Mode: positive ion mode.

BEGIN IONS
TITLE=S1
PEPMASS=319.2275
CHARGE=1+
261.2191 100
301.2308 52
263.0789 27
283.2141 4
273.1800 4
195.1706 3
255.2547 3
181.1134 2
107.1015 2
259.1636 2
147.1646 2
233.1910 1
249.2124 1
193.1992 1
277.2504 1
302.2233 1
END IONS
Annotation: Ion formula probably C20H31O3+. A better scan would help confirm this. (p = 0.77). Retention 5.2 min.
Fragment ions: m/z 261.2191 C18H29O+

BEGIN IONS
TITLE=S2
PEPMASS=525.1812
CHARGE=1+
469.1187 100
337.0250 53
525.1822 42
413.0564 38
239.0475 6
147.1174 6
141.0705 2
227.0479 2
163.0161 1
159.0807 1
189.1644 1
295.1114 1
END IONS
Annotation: Ion formula probably C25H35O8P2+. (p = 0.67). Retention 5.2 min.
Chance of each structure for C25H34O8P2 [M+H]+: CC(C)(C)c1ccc(OP2(=O)OCC3(COP(=O)(Oc4ccccc4)OC3)CO2)c(C(C)(C)C)c1 (in silico), p=0.13; other, p=0.87
Fragment ions: m/z 525.1822 C25H35O8P2+ precursor; m/z 469.1187 C21H27O8P2+; m/z 413.0564 C17H19O8P2+; m/z 337.0250 C11H15O8P2+; m/z 147.1174 C11H15+

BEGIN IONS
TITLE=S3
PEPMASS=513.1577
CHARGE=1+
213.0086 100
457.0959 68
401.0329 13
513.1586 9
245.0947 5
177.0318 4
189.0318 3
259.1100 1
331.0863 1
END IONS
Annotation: Losses from the precursor: C4H8 to 457.0959. Formula candidates: C16H34O16P+, score 0.08. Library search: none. Retention 5.4 min.

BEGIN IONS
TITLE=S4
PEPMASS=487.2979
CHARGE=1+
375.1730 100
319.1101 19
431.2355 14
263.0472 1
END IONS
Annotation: Tentatively CC(C)(C)c1cc2c(c(C(C)(C)C)c1)OP(=O)(O)Oc1c(cc(C(C)(C)C)cc1C(C)(C)C)C2 (C29H43O4P, [M+H]+). Class: Organic phosphoric acids and derivatives. (p = 0.54). Retention 5.5 min.
Chance of each structure for C29H43O4P [M+H]+: CC(C)(C)c1cc2c(c(C(C)(C)C)c1)OP(=O)(O)Oc1c(cc(C(C)(C)C)cc1C(C)(C)C)C2, p=0.54; CC(C)(C)c1ccc2c(C(C)(C)C)c1Cc1c(C(C)(C)C)ccc(c1C(C)(C)C)OP(=O)(O)O2, p=0.04; COP1(=O)Oc2c(cc(C(C)(C)C)cc2C(C)(C)C)-c2cc(C(C)(C)C)cc(C(C)(C)C)c2O1, p=0.04; CC(C)(C)c1cc2c(c(C(C)(C)C)c1)Cc1c(cc(C(C)(C)C)cc1C(C)(C)C)OP(=O)(O)O2, p=0.04; other, p=0.34
Fragment ions: m/z 431.2355 C25H36O4P+; m/z 375.1730 C21H28O4P+; m/z 319.1101 C17H20O4P+

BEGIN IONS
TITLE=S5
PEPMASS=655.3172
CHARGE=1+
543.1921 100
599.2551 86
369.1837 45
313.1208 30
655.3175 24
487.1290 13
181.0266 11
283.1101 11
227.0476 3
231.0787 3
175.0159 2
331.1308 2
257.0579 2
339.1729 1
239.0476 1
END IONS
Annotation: Losses from the precursor: C4H8 to 599.2551. Formula candidates: C40H44N2NaO5+, score 0.14. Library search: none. Retention 5.5 min.

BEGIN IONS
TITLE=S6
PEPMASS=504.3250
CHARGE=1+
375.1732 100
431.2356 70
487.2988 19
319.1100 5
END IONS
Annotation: Ion formula probably C29H47NO4P+. (p = 0.59). Retention 5.6 min.
Chance of each structure for C29H43O4P [M+NH4]+: CC(C)(C)c1cc2c(c(C(C)(C)C)c1)OP(=O)(O)Oc1c(cc(C(C)(C)C)cc1C(C)(C)C)C2, p=0.47; other, p=0.53
Fragment ions: m/z 487.2988 C29H44O4P+; m/z 431.2356 C25H36O4P+; m/z 375.1732 C21H28O4P+; m/z 319.1100 C17H20O4P+

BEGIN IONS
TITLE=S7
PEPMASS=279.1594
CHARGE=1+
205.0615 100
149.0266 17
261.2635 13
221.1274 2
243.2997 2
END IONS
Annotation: Ion formula C16H23O4+; adduct and structure open. A better scan would help confirm this. Some main peaks are unassigned, so the spectrum may be mixed. Retention 5.7 min.

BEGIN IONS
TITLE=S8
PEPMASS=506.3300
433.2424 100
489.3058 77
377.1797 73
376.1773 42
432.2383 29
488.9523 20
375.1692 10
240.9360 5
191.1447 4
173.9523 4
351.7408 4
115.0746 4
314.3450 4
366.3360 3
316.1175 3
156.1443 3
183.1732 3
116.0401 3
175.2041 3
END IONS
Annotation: Ion formula probably C29H47NO4P+. The selected precursor is its M+2 isotope peak. Retention 5.8 min.

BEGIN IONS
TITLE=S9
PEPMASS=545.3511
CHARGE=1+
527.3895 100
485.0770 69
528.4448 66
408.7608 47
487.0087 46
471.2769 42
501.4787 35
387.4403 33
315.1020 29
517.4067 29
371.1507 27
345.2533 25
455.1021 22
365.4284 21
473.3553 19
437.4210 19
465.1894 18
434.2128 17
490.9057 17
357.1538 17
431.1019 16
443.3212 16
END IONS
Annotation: Ion formula probably C31H50N2O4P+. Another ion of the same compound would help confirm this. Some main peaks are unassigned, so the spectrum may be mixed. Retention 5.9 min.

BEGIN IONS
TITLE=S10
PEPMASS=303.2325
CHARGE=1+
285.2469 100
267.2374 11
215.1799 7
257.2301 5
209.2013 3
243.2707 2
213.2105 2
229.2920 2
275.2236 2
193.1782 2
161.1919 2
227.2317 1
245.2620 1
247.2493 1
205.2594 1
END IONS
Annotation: Ion formula probably C20H31O2+. A better scan would help confirm this. Some main peaks are unassigned, so the spectrum may be mixed. Retention 5.9 min.

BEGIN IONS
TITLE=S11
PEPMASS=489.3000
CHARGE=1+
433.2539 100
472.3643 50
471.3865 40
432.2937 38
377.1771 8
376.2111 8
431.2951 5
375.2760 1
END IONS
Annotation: Ion formula probably C29H44O4P+. The selected precursor is its M+2 isotope peak. Retention 6.0 min.

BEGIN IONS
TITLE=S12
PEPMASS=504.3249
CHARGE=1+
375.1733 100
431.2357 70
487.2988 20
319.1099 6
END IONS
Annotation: Ion formula probably C29H47NO4P+. (p = 0.59). Retention 6.0 min.
Chance of each structure for C29H43O4P [M+NH4]+: CC(C)(C)c1cc2c(c(C(C)(C)C)c1)OP(=O)(O)Oc1c(cc(C(C)(C)C)cc1C(C)(C)C)C2, p=0.47; other, p=0.53
Fragment ions: m/z 487.2988 C29H44O4P+; m/z 431.2357 C25H36O4P+; m/z 375.1733 C21H28O4P+; m/z 319.1099 C17H20O4P+

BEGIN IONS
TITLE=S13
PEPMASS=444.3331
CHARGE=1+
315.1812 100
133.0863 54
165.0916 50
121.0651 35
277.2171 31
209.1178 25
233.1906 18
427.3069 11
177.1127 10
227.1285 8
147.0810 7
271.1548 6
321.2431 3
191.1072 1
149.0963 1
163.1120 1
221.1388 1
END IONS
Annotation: [M+NH4]+ of C24H42O6, probably CC(C)(C)CC(C)(C)c1ccc(OCCOCCOCCOCCOCCO)cc1. Class: Benzene and substituted derivatives. (p = 0.71). Retention 6.1 min.
Chance of each structure for C24H42O6 [M+NH4]+: CC(C)(C)CC(C)(C)c1ccc(OCCOCCOCCOCCOCCO)cc1, p=0.71; CCCCCC(C)(C)c1ccc(OCCOCCOCCOCCOCCO)cc1, p=0.04; other, p=0.25
Fragment ions: m/z 427.3069 C24H43O6+; m/z 315.1812 C16H27O6+ from *c1ccc(OCCOCCOCCOCCOCCO)cc1; m/z 271.1548 C14H23O5+; m/z 233.1906 C16H25O+ from *CCOc1ccc(C(C)(C)CC(C)(C)C)cc1; m/z 227.1285 C12H19O4+; m/z 209.1178 C12H17O3+; m/z 165.0916 C10H13O2+; m/z 147.0810 C10H11O+; m/z 121.0651 C8H9O+

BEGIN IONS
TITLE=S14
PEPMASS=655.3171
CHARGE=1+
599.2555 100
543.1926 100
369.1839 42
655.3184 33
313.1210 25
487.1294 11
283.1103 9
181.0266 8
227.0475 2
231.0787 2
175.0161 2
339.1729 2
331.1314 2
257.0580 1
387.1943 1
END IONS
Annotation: Losses from the precursor: C4H8 to 599.2555. Formula candidates: C40H44N2NaO5+, score 0.18. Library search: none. Retention 6.1 min.

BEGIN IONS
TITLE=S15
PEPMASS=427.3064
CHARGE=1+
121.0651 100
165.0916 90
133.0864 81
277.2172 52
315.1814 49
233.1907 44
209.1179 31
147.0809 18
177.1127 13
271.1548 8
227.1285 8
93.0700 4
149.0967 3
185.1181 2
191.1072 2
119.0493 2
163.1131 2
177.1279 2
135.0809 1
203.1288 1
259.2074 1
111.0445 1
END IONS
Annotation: Tentatively CC(C)(C)CC(C)(C)c1ccc(OCCOCCOCCOCCOCCO)cc1 (C24H42O6, [M+H]+). Class: Benzene and substituted derivatives. (p = 0.69). Retention 6.1 min.
Chance of each structure for C24H42O6 [M+H]+: CC(C)(C)CC(C)(C)c1ccc(OCCOCCOCCOCCOCCO)cc1, p=0.69; CCCCCC(C)(C)c1ccc(OCCOCCOCCOCCOCCO)cc1, p=0.04; other, p=0.27
Fragment ions: m/z 315.1814 C16H27O6+; m/z 277.2172 C18H29O2+; m/z 271.1548 C14H23O5+; m/z 233.1907 C16H25O+; m/z 227.1285 C12H19O4+; m/z 209.1179 C12H17O3+; m/z 165.0916 C10H13O2+; m/z 147.0809 C10H11O+; m/z 121.0651 C8H9O+; m/z 93.0700 C7H9+

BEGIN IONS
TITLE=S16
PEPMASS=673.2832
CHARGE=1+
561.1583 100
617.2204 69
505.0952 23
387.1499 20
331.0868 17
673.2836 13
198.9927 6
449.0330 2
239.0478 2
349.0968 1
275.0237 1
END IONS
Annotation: Losses from the precursor: C4H8 to 617.2204. Formula candidates: C35H45O13+, score 0.27. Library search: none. Retention 6.2 min.

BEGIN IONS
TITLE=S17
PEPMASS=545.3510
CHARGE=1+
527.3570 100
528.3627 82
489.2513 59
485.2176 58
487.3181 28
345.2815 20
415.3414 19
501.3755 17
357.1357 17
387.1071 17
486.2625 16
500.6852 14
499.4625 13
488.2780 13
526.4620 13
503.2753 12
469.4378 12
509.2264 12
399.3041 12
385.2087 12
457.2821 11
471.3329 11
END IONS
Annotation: Ion formula probably C31H50N2O4P+. Another ion of the same compound would help confirm this. Retention 6.2 min.

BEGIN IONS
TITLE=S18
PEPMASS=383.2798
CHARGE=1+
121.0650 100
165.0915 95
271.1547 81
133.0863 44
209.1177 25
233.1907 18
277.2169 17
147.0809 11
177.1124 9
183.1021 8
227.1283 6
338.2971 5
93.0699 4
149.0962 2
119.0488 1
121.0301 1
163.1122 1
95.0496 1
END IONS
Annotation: [M+H]+ of C22H38O5, probably Triton X-45(n=4), CC(C)(C)CC(C)(C)c1ccc(OCCOCCOCCOCCO)cc1. Class: Benzene and substituted derivatives. (p = 0.75). Retention 6.2 min.
Chance of each structure for C22H38O5 [M+H]+: Triton X-45(n=4), CC(C)(C)CC(C)(C)c1ccc(OCCOCCOCCOCCO)cc1, p=0.75; other, p=0.25
Fragment ions: m/z 277.2169 C18H29O2+ from *CCOCCOc1ccc(C(C)(C)CC(C)(C)C)cc1; m/z 271.1547 C14H23O5+ from *c1ccc(OCCOCCOCCOCCO)cc1; m/z 233.1907 C16H25O+ from *CCOc1ccc(C(C)(C)CC(C)(C)C)cc1; m/z 227.1283 C12H19O4+; m/z 209.1177 C12H17O3+; m/z 183.1021 C10H15O3+; m/z 165.0915 C10H13O2+; m/z 147.0809 C10H11O+; m/z 121.0650 C8H9O+

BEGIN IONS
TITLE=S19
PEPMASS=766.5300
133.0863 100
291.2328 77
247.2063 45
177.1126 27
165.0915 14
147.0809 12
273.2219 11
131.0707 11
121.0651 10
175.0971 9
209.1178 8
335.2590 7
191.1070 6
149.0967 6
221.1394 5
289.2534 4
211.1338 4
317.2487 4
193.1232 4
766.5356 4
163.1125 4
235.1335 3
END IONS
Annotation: [M+NH4]+ of C39H72O13; a weak lead is CCCCCCCCCc1ccc(OCCOCCOCCOCCOCCOCCOCCOCCOCCOCCOCCOCCO)cc1 or something close to it. Class: Phenol ethers. (p = 0.53). Retention 6.2 min.
Chance of each structure for C39H72O13 [M+NH4]+: CCCCCCCCCc1ccc(OCCOCCOCCOCCOCCOCCOCCOCCOCCOCCOCCOCCO)cc1, p=0.36; CCC(C)CCC(CC)c1ccc(OCCOCCOCCOCCOCCOCCOCCOCCOCCOCCOCCOCCO)cc1, p=0.04; CCCCCCC(C)(C)c1ccc(OCCOCCOCCOCCOCCOCCOCCOCCOCCOCCOCCOCCO)cc1, p=0.03; other, p=0.57
Fragment ions: m/z 766.5356 C39H76NO13+ precursor; m/z 335.2590 C21H35O3+; m/z 317.2487 C21H33O2+; m/z 291.2328 C19H31O2+; m/z 289.2534 C20H33O+; m/z 273.2219 C19H29O+; m/z 247.2063 C17H27O+; m/z 221.1394 C10H21O5+; m/z 211.1338 C12H19O3+; m/z 209.1178 C12H17O3+; m/z 193.1232 C12H17O2+; m/z 191.1070 C12H15O2+; m/z 177.1126 C8H17O4+; m/z 175.0971 C8H15O4+; m/z 165.0915 C10H13O2+; m/z 149.0967 C10H13O+; m/z 147.0809 C10H11O+; m/z 133.0863 C6H13O3+; m/z 131.0707 C6H11O3+; m/z 121.0651 C8H9O+

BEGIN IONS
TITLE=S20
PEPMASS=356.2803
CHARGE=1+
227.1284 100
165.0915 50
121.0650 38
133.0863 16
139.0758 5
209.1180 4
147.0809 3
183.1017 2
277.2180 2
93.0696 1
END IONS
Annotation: [M+NH4]+ of C20H34O4; a weak lead is CC(C)(C)CC(C)(C)c1ccc(OCCOCCOCCO)cc1 or something close to it. (p = 0.52). Retention 6.3 min.
Chance of each structure for C20H34O4 [M+NH4]+: CC(C)(C)CC(C)(C)c1ccc(OCCOCCOCCO)cc1, p=0.41; CCCCCC(C)(C)c1ccc(OCCOCCOCCO)cc1, p=0.06; other, p=0.53
Fragment ions: m/z 227.1284 C12H19O4+; m/z 165.0915 C10H13O2+; m/z 139.0758 C8H11O2+; m/z 121.0650 C8H9O+

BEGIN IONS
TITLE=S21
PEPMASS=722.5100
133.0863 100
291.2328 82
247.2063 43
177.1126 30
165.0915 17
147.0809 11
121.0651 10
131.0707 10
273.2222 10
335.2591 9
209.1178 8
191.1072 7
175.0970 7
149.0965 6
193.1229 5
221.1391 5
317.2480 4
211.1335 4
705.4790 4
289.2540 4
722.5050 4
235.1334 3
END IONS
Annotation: [M+NH4]+ of C37H68O12; a weak lead is CCCCCCCCCc1ccc(OCCOCCOCCOCCOCCOCCOCCOCCOCCOCCOCCO)cc1 or something close to it. Class: Phenol ethers. (p = 0.53). Retention 6.3 min.
Chance of each structure for C37H68O12 [M+NH4]+: CCCCCCCCCc1ccc(OCCOCCOCCOCCOCCOCCOCCOCCOCCOCCOCCO)cc1, p=0.39; CCCCCCC(C)(C)c1ccc(OCCOCCOCCOCCOCCOCCOCCOCCOCCOCCOCCO)cc1, p=0.05; CCC(C)CCC(CC)c1ccc(OCCOCCOCCOCCOCCOCCOCCOCCOCCOCCOCCO)cc1, p=0.05; CCCCCC(C)(CC)c1ccc(OCCOCCOCCOCCOCCOCCOCCOCCOCCOCCOCCO)cc1, p=0.04; other, p=0.47
Fragment ions: m/z 722.5050 C37H72NO12+ precursor; m/z 705.4790 C37H69O12+; m/z 335.2591 C21H35O3+; m/z 317.2480 C21H33O2+; m/z 291.2328 C19H31O2+; m/z 273.2222 C19H29O+; m/z 247.2063 C17H27O+; m/z 221.1391 C10H21O5+; m/z 211.1335 C12H19O3+; m/z 209.1178 C12H17O3+; m/z 193.1229 C12H17O2+; m/z 191.1072 C12H15O2+; m/z 177.1126 C8H17O4+; m/z 175.0970 C8H15O4+; m/z 165.0915 C10H13O2+; m/z 149.0965 C10H13O+; m/z 147.0809 C10H11O+; m/z 133.0863 C6H13O3+; m/z 131.0707 C6H11O3+; m/z 121.0651 C8H9O+

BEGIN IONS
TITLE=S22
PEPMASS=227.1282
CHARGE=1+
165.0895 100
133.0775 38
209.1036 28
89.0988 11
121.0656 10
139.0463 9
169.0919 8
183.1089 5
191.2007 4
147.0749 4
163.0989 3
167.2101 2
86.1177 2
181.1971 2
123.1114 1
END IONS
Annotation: Ion formula C12H19O4+; adduct and structure open. A better scan would help confirm this. Retention 6.4 min.

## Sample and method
Organism: Homo sapiens
MS platform: LTQ Velos ETD
Sample metadata: material: cerebrospinal fluid; clinical group: reference population (no known metabolic disease); method: lipidomics LC-MS/MS positive mode
Title: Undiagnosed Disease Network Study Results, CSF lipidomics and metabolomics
